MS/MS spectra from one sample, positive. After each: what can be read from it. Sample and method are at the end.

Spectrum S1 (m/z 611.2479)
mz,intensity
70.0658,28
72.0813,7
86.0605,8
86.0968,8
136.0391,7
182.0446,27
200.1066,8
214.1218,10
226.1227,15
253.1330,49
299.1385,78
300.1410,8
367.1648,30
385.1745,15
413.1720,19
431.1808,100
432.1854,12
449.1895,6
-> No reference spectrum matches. No confident formula. Small ions: 86.0968 C5H12N+, 86.0605 C4H8NO+, 70.0658 C4H8N+. Retention time: 6.3 min.

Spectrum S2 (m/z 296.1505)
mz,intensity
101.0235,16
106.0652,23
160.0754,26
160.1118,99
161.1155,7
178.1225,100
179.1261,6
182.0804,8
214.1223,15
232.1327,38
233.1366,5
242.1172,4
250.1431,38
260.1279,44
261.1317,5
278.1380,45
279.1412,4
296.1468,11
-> Main product ions: 278.1380 C15H20NO4+, 178.1225 C11H16NO+, 160.1118 C11H14N+. Ion formula probably C15H22NO5+. Retention time: 6.3 min.

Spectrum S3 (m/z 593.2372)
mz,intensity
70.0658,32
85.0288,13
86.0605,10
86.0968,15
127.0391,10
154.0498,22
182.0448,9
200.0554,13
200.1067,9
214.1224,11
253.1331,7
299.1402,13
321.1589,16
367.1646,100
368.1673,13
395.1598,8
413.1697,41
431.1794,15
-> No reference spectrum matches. No confident formula. Small ions: 86.0968 C5H12N+, 85.0288 C4H5O2+, 70.0658 C4H8N+. Retention time: 6.3 min.

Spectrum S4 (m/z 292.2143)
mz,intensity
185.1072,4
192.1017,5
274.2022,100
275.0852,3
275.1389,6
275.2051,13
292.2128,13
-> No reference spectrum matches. No confident formula. Retention time: 6.3 min.

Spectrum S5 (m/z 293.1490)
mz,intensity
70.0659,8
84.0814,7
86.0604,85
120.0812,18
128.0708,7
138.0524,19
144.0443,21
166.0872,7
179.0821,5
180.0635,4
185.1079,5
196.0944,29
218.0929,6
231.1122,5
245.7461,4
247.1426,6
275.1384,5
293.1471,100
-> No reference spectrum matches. No confident formula. Small ions: 120.0812 C8H10N+, 86.0604 C4H8NO+, 70.0659 C4H8N+. Retention time: 6.3 min.

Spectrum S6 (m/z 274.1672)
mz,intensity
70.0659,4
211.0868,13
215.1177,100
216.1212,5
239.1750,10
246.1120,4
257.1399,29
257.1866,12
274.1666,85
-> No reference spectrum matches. No confident formula. Mass differences fit NH3 to 257.1399. Retention time: 6.3 min.

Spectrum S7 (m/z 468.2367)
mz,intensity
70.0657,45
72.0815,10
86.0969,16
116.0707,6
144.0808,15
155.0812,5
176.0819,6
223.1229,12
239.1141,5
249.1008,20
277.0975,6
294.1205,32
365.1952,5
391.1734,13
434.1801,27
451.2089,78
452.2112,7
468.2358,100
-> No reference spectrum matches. Tentative formulas, best first: C22H34N3O8+ 0.10. Mass differences fit NH3 to 451.2089. Small ions: 144.0808 C10H10N+, 86.0969 C5H12N+, 70.0657 C4H8N+. Retention time: 6.3 min.

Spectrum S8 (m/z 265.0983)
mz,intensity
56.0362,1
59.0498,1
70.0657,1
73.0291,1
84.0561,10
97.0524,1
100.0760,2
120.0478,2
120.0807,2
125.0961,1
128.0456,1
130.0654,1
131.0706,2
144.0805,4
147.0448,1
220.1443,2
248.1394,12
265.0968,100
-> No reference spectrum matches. No confident formula. Small ions: 144.0805 C10H10N+, 100.0760 C5H10NO+, 73.0291 C3H5O2+. Retention time: 6.3 min.

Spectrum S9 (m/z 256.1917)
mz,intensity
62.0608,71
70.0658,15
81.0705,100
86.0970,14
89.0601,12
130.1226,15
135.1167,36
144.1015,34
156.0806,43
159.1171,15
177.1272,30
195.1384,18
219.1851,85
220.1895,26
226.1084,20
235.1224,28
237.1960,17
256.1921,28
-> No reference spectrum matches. No confident formula. Small ions: 135.1167 C10H15+, 81.0705 C6H9+, 62.0608 C2H8NO+. Retention time: 6.3 min.

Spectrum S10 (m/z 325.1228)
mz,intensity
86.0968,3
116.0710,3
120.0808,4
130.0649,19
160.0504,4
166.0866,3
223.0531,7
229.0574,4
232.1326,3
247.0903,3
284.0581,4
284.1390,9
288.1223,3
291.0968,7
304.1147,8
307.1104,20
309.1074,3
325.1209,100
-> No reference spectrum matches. No confident formula. Small ions: 130.0649 C9H8N+, 120.0808 C8H10N+, 86.0968 C5H12N+. Retention time: 6.3 min.

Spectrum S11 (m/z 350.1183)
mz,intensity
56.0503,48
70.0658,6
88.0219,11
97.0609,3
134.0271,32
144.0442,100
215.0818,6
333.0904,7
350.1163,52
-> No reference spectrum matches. Tentative formulas, best first: C16H20N3O4S+ 0.47. Small ions: 70.0658 C4H8N+, 56.0503 C3H6N+. Retention time: 6.3 min.

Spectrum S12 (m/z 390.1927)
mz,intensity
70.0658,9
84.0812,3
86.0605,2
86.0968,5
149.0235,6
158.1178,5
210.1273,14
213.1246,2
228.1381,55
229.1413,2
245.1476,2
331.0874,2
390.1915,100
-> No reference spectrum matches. Tentative formulas, best first: C21H28NO6+ 0.22. Small ions: 158.1178 C8H16NO2+, 86.0968 C5H12N+, 70.0658 C4H8N+. Retention time: 6.3 min.

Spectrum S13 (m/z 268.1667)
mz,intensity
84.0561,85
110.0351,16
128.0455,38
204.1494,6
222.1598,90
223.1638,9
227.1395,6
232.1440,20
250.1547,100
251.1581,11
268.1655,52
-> Ion formula probably C13H22N3O3+. Retention time: 6.3 min.
Possible structures for C13H21N3O3 [M+H]+ (probability): 0.10 CC(CCCCCCC(=O)c1nc[nH]c1N)C(=O)O (in silico); 0.90 other

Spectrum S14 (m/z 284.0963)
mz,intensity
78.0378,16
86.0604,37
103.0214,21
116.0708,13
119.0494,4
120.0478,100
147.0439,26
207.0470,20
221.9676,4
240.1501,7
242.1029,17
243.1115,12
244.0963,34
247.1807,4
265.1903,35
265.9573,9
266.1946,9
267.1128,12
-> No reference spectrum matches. No confident formula. Small ions: 116.0708 C5H10NO2+, 86.0604 C4H8NO+. Retention time: 6.3 min.

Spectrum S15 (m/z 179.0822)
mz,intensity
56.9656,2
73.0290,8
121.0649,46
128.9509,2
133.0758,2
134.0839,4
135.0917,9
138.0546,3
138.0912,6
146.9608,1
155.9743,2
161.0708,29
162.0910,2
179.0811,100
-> Ion formula probably C9H11N2O2+. Retention time: 6.3 min.

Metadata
Listed for the study as a whole: Maribacter ulvicola strain DSM 15366, Algoriphagus sp. PR1, Zobellia uliginosa, Labrenzia sp. 011
Extract: SPE with methanol steps (20, 50, 100%)
Medium: marine broth
Title: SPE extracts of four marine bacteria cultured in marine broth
